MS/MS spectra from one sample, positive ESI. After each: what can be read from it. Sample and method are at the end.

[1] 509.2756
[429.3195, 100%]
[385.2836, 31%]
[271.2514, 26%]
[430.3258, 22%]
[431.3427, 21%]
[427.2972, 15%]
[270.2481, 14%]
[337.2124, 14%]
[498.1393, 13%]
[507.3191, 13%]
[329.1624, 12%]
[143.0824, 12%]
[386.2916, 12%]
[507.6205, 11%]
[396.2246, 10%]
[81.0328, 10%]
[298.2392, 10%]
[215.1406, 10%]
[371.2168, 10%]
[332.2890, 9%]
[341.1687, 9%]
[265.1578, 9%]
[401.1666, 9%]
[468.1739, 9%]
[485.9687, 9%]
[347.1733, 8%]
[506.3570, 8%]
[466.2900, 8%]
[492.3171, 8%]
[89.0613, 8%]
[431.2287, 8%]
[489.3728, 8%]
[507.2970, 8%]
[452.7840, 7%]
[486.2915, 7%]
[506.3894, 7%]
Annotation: Composition C22H46NaO9S+; not identified further. A better scan would help confirm this. It comes off at 351 s.

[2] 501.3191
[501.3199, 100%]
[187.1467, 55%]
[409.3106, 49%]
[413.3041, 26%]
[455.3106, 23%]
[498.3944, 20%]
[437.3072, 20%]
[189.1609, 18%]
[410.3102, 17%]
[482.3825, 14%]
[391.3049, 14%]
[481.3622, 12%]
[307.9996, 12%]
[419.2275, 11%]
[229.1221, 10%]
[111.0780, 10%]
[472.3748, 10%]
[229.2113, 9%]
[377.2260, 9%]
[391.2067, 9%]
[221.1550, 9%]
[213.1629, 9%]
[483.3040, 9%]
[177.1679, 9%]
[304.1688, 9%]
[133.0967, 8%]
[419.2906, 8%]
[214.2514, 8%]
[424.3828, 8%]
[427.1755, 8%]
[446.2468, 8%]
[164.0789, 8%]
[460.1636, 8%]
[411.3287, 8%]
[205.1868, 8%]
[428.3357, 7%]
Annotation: Tentative composition C30H45O6+. It comes off at 352 s.

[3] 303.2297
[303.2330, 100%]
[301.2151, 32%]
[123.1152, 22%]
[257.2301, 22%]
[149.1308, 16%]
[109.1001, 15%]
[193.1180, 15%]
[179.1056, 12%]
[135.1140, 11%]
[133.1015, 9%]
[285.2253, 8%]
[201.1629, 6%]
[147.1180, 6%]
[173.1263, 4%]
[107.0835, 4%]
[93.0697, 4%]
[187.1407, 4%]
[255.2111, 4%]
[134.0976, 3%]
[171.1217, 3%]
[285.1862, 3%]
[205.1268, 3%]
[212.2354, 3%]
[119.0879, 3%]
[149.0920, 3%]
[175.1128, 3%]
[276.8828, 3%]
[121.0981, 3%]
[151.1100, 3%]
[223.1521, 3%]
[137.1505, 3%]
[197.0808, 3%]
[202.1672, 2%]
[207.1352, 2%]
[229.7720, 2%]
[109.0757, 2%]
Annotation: Composition C20H31O2+; not identified further. A better scan would help confirm this. It comes off at 354 s.

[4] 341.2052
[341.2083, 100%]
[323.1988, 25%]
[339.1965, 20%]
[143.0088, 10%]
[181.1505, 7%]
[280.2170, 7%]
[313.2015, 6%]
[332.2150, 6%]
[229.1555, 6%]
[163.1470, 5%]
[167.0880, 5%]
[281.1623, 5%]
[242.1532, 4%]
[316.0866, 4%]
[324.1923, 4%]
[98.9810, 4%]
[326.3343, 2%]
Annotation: Composition C20H30NaO3+; not identified further. This ion alone may not settle the call. It comes off at 355 s.

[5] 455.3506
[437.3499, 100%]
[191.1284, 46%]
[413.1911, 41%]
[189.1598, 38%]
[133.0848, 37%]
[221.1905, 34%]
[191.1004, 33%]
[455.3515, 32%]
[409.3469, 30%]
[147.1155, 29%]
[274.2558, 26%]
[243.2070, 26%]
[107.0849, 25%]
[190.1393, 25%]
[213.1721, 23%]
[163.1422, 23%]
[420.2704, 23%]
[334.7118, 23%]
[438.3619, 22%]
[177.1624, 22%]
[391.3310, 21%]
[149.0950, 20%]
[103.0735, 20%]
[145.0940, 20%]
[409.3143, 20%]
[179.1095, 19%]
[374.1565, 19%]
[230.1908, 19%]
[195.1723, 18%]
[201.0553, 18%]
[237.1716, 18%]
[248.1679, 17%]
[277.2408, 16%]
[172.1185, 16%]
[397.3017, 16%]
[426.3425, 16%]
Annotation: Composition C30H47O3+; not identified further. A better scan would help confirm this. Some main peaks are unassigned, so the spectrum may be mixed. It comes off at 355 s.

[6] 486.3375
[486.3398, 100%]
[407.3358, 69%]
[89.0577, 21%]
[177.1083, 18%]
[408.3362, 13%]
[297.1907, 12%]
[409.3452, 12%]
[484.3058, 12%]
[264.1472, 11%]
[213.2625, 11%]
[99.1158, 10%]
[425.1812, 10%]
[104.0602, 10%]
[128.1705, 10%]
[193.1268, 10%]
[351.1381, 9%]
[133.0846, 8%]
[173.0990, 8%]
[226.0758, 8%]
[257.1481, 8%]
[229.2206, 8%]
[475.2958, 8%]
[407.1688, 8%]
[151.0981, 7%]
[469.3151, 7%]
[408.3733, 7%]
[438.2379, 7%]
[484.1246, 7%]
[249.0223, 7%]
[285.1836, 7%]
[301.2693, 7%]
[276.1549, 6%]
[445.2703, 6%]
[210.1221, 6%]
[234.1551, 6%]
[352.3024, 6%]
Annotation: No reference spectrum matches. Formula: undetermined. Low-mass fragments fit 99.1158 C7H15+, 89.0577 C4H9O2+. It comes off at 355 s.

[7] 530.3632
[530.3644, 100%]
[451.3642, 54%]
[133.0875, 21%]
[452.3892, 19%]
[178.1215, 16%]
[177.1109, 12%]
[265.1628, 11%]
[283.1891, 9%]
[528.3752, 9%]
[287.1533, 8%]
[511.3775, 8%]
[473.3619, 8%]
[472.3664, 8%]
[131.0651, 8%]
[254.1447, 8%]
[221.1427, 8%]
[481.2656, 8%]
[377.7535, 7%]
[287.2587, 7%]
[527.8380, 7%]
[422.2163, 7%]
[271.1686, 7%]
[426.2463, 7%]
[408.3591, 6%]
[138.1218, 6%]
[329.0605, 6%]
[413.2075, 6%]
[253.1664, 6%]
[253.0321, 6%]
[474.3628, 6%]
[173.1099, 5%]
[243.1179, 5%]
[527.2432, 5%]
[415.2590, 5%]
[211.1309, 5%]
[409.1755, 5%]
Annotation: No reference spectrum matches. Formula candidates: C28H53NO6P+ 0.08. It comes off at 355 s.

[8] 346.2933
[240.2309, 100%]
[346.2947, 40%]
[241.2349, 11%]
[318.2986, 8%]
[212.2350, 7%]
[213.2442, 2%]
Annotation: Likely formula C19H39NO4 ([M+H]+, ion C19H40NO4+). It comes off at 361 s.
Peaks: 212.2350 = C14H30N+ (C5H10O4 lost); 240.2309 = C15H30NO+ (C4H10O3 lost); 318.2986 = C18H40NO3+ (CO lost); 346.2947 = C19H40NO4+ (precursor)
Structure candidates for C19H39NO4 [M+H]+, most likely first: CCCCCCCCCCCCN(C=O)CCOCCOCCO (in silico) (0.15); something else (0.85)

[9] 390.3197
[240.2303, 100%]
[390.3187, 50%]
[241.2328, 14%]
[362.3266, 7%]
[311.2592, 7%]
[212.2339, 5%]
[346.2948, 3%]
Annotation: Likely formula C21H43NO5 ([M+H]+, ion C21H44NO5+). A better scan would help confirm this. It comes off at 362 s.
Peaks: 240.2303 = C15H30NO+ (C6H14O4 lost); 311.2592 = C19H35O3+ (C2H9NO2 lost); 362.3266 = C20H44NO4+ (CO lost); 390.3187 = C21H44NO5+ (precursor)
Structure candidates for C21H43NO5 [M+H]+, most likely first: CCCCCCCCCCCCN(C=O)CCOCCOCCOCCO (in silico) (0.16); something else (0.84)

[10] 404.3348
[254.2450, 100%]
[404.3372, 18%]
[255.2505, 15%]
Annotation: Likely formula C22H45NO5 ([M+H]+, ion C22H46NO5+). It comes off at 365 s.
Peaks: 254.2450 = C16H32NO+ (C6H14O4 lost); 404.3372 = C22H46NO5+ (precursor)
Structure candidates for C22H45NO5 [M+H]+, most likely first: CCCCCCCCCCCCN(CCOCCOCCOCCO)C(C)=O (in silico) (0.16); something else (0.84)

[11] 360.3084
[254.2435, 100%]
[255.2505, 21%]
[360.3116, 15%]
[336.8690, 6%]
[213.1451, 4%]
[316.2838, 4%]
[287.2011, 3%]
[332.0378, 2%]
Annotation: Tentative composition C20H42NO4+. A better scan would help confirm this. It comes off at 365 s.

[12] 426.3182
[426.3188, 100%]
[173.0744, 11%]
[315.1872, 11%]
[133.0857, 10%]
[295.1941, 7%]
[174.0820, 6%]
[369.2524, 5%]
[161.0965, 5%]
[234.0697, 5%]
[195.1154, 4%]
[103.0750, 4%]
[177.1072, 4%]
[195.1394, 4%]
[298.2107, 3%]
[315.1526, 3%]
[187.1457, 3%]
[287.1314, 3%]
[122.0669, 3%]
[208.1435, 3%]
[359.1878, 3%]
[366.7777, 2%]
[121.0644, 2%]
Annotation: Composition C22H45NNaO5+; not identified further. This ion alone may not settle the call. It comes off at 366 s.

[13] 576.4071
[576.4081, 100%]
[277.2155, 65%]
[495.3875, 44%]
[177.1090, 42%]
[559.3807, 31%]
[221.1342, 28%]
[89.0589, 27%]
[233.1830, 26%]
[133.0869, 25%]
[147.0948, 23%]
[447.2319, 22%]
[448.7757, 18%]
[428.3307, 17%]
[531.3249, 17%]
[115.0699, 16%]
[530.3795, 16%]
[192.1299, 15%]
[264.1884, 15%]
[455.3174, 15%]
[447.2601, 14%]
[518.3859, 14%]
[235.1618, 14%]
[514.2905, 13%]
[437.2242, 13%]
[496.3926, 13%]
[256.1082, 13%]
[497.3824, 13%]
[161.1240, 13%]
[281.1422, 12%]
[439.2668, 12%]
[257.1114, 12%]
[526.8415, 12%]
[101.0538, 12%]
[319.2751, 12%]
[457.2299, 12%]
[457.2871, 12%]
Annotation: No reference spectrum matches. Formula: undetermined. Mass differences fit NH3 to 559.3807. Low-mass fragments fit 89.0589 C4H9O2+. It comes off at 366 s.

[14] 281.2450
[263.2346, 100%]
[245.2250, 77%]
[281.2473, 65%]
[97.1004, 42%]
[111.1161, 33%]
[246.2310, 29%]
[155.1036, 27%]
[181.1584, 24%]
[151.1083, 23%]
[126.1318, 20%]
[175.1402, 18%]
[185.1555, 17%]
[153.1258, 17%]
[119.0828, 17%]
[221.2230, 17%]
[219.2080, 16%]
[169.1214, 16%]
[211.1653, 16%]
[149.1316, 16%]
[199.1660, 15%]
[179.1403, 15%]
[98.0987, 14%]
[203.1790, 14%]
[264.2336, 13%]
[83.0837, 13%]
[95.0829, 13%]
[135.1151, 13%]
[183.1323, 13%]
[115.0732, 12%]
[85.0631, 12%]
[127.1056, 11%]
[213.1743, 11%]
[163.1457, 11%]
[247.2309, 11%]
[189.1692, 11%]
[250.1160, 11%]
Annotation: Tentative composition C18H33O2+. It comes off at 367 s.
Peaks: 83.0837 = C6H11+ (C12H22O2 lost); 85.0631 = C5H9O+ (C13H24O lost); 97.1004 = C7H13+ (C11H20O2 lost); 111.1161 = C8H15+ (C10H18O2 lost); 135.1151 = C10H15+ (C8H18O2 lost); 149.1316 = C11H17+ (C7H16O2 lost); 153.1258 = C10H17O+ (C8H16O lost); 169.1214 = C10H17O2+ (C8H16 lost); 181.1584 = C12H21O+ (C6H12O lost); 185.1555 = C11H21O2+ (C7H12 lost); 203.1790 = C15H23+ (C3H10O2 lost); 219.2080 = C16H27+ (C2H6O2 lost); 245.2250 = C18H29+ (2 H2O lost); 263.2346 = C18H31O+ (H2O lost); 281.2473 = C18H33O2+ (precursor)

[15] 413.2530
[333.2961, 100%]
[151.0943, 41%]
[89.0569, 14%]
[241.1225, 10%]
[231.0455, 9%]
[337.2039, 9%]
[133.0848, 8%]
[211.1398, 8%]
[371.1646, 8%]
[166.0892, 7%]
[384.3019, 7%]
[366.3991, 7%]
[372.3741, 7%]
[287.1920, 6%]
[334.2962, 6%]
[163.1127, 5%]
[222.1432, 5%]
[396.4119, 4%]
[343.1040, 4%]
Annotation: Likely formula C19H40O7S ([M+H]+, ion C19H41O7S+). Class: Organic sulfuric acids and derivatives. A better scan would help confirm this. It comes off at 368 s.
Peaks: 133.0848 = C6H13O3+; 163.1127 = C11H15O+; 333.2961 = C19H41O4+ (SO3 lost); 337.2039 = C16H33O5S+ (C3H8O2 lost)
Structure candidates for C19H40O7S [M+H]+, most likely first: 2-[2-(2-tridecoxyethoxy)ethoxy]ethyl hydrogen sulfate, CCCCCCCCCCCCCOCCOCCOCCOS(=O)(=O)O (0.39); something else (0.61)

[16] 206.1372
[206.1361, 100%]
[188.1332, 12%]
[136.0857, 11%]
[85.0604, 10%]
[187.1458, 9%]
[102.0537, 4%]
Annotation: Tentative composition C9H20NO4+. It comes off at 369 s.

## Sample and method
Sample origin: Homo sapiens
MS platform: maXis
Preparation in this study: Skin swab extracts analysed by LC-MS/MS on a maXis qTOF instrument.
Material: skin swab extract
Data set: skin swabs
